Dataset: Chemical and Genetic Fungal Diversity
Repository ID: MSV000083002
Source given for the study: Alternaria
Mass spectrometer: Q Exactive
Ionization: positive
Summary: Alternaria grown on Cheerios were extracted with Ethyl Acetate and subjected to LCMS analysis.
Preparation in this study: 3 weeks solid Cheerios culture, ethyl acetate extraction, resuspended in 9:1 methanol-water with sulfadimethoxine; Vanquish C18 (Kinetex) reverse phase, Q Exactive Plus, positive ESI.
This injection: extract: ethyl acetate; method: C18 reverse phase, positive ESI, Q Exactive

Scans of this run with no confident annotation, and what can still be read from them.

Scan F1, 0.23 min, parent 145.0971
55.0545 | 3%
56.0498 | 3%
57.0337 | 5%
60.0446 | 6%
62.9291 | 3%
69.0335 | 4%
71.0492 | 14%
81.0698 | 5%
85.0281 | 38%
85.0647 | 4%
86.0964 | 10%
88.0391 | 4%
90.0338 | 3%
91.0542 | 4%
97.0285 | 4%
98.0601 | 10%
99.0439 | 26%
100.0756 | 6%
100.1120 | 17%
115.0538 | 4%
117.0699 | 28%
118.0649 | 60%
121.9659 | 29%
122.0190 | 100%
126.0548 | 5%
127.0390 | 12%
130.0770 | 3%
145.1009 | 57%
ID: Low-mass fragments fit 100.0756 C5H10NO+, 99.0439 C5H7O2+, 98.0601 C5H8NO+, 86.0964 C5H12N+, 85.0281 C4H5O2+, 81.0698 C6H9+, 71.0492 C4H7O+, 60.0446 C2H6NO+.

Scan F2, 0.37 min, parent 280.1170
55.9346 | 17%
67.0542 | 26% = C5H7+
69.0698 | 17% = C5H9+
81.0698 | 45% = C6H9+
95.0852 | 39% = C7H11+
105.0695 | 20% = C8H9+
109.1008 | 22% = C8H13+
127.0389 | 17% = C6H7O3+
133.0644 | 22% = C9H9O+
134.0322 | 33%
136.0618 | 18%
137.0231 | 53% = C7H5O3+
149.0229 | 50% = C8H5O3+
151.0749 | 17% = C9H11O2+
155.0336 | 29% = C7H7O4+
161.0591 | 36% = C10H9O2+
167.0013 | 19%
176.0695 | 23% = C10H10NO2+
179.0694 | 21% = C10H11O3+
183.9816 | 16%
185.0120 | 41%
195.9819 | 18%
196.9523 | 19%
197.9604 | 17%
208.0966 | 39% = C11H14NO3+ (C3H4O2 lost)
210.9909 | 100%
229.0013 | 97%
239.0889 | 23%
ID: Ion formula C14H18NO5+; adduct and structure open. A better scan would help confirm this. Estimated probability 0.92.
Chance of each structure for C14H17NO5 [M+H]+: C=C1C(O)C2(C(=O)N1OC)C(=CCC)C=CC(=O)C2O, p=0.34; CCC=C1C=CC(=O)C(O)C12C(=O)N(OC)C1(C)OC21, p=0.06; something else, p=0.60

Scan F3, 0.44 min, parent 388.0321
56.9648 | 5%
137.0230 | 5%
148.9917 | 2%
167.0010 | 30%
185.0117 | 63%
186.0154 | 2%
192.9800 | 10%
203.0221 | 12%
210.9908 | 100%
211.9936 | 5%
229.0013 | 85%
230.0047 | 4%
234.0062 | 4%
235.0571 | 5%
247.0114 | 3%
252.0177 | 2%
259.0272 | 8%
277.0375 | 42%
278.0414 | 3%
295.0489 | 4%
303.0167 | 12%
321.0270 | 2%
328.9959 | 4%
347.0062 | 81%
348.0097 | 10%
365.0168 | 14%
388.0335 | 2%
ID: Candidate ion formulas, none certain: C14H14NO10S+ 0.44.

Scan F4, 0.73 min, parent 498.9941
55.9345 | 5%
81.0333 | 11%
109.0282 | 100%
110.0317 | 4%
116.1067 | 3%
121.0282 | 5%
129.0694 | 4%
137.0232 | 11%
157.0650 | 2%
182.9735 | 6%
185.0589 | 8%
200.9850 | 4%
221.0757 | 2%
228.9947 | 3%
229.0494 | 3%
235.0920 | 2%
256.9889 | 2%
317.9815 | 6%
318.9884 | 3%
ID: Low-mass fragments fit 109.0282 C6H5O2+, 81.0333 C5H5O+.

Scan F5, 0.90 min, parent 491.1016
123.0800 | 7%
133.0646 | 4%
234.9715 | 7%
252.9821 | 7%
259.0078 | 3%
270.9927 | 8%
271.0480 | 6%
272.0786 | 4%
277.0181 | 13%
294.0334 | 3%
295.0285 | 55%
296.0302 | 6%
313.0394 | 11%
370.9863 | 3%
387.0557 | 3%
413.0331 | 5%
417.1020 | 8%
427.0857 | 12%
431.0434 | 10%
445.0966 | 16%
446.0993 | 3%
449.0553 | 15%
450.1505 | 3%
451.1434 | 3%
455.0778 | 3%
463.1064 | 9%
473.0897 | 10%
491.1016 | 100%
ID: Neutral losses: CO to 463.1064, C3H6 to 449.0553, CH2O2 to 445.0966, CH2O2 + H2O to 427.0857. Low-mass fragments fit 123.0800 C8H11O+.

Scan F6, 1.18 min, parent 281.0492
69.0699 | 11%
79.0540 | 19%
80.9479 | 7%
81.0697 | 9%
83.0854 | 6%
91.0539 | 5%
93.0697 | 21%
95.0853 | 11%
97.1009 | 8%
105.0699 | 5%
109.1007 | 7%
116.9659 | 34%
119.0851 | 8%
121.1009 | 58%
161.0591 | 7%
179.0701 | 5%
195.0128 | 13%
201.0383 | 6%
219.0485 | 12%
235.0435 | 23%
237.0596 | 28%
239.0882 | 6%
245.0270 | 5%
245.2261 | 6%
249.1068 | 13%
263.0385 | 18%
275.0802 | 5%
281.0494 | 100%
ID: Neutral losses: H2O to 263.0385, CO2 to 237.0596, CH2O2 to 235.0435. Low-mass fragments fit 119.0851 C9H11+, 105.0699 C8H9+, 95.0853 C7H11+, 93.0697 C7H9+, 91.0539 C7H7+, 81.0697 C6H9+, 79.0540 C6H7+, 69.0699 C5H9+.

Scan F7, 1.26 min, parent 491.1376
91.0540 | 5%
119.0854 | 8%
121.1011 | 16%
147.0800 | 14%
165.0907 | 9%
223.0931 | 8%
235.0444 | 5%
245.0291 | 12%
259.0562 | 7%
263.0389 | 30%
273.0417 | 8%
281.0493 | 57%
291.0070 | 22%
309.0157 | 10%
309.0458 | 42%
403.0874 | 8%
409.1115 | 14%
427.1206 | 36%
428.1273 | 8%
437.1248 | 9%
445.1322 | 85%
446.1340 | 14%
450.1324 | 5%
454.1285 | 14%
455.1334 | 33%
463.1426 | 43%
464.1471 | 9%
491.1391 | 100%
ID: Neutral losses: CO to 463.1426, CH2O2 to 445.1322. Low-mass fragments fit 165.0907 C10H13O2+, 121.1011 C9H13+, 119.0854 C9H11+, 91.0540 C7H7+.

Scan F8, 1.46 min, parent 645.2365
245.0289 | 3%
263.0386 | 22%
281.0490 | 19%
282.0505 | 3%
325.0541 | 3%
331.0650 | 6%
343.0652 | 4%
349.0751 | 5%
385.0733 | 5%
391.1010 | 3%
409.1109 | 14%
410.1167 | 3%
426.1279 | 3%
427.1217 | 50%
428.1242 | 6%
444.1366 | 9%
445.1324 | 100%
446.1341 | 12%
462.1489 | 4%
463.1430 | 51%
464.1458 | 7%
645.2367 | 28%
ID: Candidate ion formulas, none certain: C34H37N4O7S+ 0.09.

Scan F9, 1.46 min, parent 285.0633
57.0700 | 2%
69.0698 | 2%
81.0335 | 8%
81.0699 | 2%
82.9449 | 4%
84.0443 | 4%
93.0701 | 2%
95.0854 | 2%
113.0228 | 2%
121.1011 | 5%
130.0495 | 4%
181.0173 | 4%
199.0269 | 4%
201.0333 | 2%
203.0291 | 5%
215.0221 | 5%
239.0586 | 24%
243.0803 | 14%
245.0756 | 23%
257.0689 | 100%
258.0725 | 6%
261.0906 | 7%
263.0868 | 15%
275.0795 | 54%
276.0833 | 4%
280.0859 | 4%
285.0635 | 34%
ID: Neutral losses: CO to 257.0689, CH2O2 to 239.0586. Low-mass fragments fit 121.1011 C9H13+, 81.0335 C5H5O+.

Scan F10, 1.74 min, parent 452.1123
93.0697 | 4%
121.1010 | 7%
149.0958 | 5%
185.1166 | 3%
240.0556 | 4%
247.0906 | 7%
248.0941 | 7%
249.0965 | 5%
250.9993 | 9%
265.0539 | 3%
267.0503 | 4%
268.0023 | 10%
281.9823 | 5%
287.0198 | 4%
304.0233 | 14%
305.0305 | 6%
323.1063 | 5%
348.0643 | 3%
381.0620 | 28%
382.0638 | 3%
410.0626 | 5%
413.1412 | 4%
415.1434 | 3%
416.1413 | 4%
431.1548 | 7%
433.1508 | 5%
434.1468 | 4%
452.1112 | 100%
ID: Low-mass fragments fit 149.0958 C10H13O+, 121.1010 C9H13+, 93.0697 C7H9+. Candidate ion formulas, none certain: C19H22N3O8S+ 0.16.

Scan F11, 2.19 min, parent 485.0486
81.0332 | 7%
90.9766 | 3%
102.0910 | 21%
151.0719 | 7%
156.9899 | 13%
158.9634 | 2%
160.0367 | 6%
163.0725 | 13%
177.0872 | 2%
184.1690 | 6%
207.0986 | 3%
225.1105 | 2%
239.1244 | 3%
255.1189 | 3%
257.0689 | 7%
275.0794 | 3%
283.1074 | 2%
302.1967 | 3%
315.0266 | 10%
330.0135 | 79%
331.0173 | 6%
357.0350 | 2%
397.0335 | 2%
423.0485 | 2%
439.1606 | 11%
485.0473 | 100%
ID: Low-mass fragments fit 102.0910 C5H12NO+, 81.0332 C5H5O+.

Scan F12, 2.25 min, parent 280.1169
67.0542 | 35% = C5H7+
81.0334 | 30% = C5H5O+
81.0697 | 50% = C6H9+
93.0698 | 23% = C7H9+
95.0854 | 61% = C7H11+
105.0697 | 23% = C8H9+
109.1011 | 34% = C8H13+
123.1166 | 24% = C9H15+
131.0489 | 28% = C9H7O+
131.0853 | 24% = C10H11+
133.0646 | 29% = C9H9O+
149.0231 | 100% = C8H5O3+
149.0596 | 24% = C9H9O2+
159.0805 | 22% = C11H11O+
161.0594 | 61% = C10H9O2+
175.0383 | 36% = C10H7O3+
176.0701 | 30% = C10H10NO2+
177.0546 | 30% = C10H9O3+
179.0701 | 42% = C10H11O3+
189.0549 | 35% = C11H9O3+ (C3H9NO2 lost)
208.0961 | 46% = C11H14NO3+ (C3H4O2 lost)
217.0493 | 26% = C12H9O4+ (C2H9NO lost)
217.0803 | 37%
235.0605 | 44% = C12H11O5+ (C2H7N lost)
239.0885 | 31%
257.0680 | 29%
258.0913 | 58%
280.1189 | 24% = C14H18NO5+ precursor
ID: Ion formula probably C14H18NO5+. Estimated probability 0.85.

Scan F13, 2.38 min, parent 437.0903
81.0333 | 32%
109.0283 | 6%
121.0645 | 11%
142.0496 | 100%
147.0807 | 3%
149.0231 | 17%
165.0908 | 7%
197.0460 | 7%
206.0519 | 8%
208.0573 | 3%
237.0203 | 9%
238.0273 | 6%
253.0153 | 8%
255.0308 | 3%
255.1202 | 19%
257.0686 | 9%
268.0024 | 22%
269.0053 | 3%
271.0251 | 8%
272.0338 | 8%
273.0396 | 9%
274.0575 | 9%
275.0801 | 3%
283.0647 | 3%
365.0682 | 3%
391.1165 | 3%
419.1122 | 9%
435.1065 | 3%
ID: Low-mass fragments fit 165.0908 C10H13O2+, 142.0496 C6H8NO3+, 121.0645 C8H9O+, 109.0283 C6H5O2+, 81.0333 C5H5O+.

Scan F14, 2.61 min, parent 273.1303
136.0615 | 4%
163.0722 | 100%
164.0766 | 3%
177.0880 | 4%
181.0828 | 4%
207.0983 | 3%
211.0933 | 19% = C9H16NaO4+ (C2H6O2 lost)
225.1090 | 7% = C10H18NaO4+ (CH4O2 lost)
ID: Ion formula probably C11H22NaO6+. This ion alone may not settle the call. Estimated probability 0.55.

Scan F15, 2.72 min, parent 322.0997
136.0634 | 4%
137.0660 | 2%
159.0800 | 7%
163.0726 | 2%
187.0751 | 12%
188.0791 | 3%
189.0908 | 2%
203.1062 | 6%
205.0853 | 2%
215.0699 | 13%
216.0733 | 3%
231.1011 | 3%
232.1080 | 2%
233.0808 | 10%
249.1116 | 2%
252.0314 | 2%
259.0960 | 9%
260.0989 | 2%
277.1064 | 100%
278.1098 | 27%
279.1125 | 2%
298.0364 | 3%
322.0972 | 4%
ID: Ion formula probably C16H17O7+. What was isolated is the M+1 isotope of that ion. Estimated probability 0.65.

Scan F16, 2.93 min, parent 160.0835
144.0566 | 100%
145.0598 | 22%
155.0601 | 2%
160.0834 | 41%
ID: Ion C11H11O+, likely [M+H]+ of C11H10O; structure open. What was isolated is the M+1 isotope of that ion. Estimated probability 0.91.

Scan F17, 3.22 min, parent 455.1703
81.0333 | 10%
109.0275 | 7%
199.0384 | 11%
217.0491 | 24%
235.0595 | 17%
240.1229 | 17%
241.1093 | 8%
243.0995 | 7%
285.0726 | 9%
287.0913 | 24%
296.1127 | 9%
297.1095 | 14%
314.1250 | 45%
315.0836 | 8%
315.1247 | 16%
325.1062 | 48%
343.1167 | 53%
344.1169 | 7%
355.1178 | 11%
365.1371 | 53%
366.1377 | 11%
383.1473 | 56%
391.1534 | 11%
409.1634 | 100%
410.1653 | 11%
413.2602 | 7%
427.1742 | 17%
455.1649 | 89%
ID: Neutral losses: CH2O2 + H2O to 391.1534. Low-mass fragments fit 81.0333 C5H5O+.

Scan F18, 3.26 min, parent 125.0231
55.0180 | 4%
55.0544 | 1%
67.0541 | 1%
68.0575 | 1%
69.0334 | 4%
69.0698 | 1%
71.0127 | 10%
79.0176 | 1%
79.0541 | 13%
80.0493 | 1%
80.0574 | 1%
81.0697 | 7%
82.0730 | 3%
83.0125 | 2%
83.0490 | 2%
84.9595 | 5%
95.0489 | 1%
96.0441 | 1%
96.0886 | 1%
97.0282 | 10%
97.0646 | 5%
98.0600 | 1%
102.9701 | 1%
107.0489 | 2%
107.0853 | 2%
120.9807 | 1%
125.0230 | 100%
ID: Ion C6H5O3+, likely [M+H]+ of C6H4O3; structure open.

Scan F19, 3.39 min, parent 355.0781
69.0698 | 3% = C5H9+
95.0852 | 2% = C7H11+
97.0647 | 2% = C6H9O+
97.1010 | 2%
111.0801 | 3% = C7H11O+
123.0801 | 3% = C8H11O+
139.0750 | 5% = C8H11O2+
157.0854 | 2%
197.0921 | 3%
209.1168 | 2%
213.0947 | 2%
220.1031 | 3%
224.1276 | 4%
247.1270 | 3%
256.1536 | 7%
263.1401 | 9%
267.0257 | 6% = C13H8NaO5+ (C4H8O2 lost)
284.1487 | 6%
293.1325 | 4%
296.0647 | 47% = C15H13NaO5+•
297.0687 | 5%
311.0878 | 9% = C16H16NaO5+ (CO2 lost)
312.0595 | 21% = C15H13NaO6+•
313.0631 | 2%
313.1977 | 4%
327.1463 | 2%
337.1739 | 2%
355.0777 | 100% = C17H16NaO7+ precursor
ID: Ion C17H16NaO7+, likely [M+Na]+ of C17H16O7; structure open. Estimated probability 0.70.
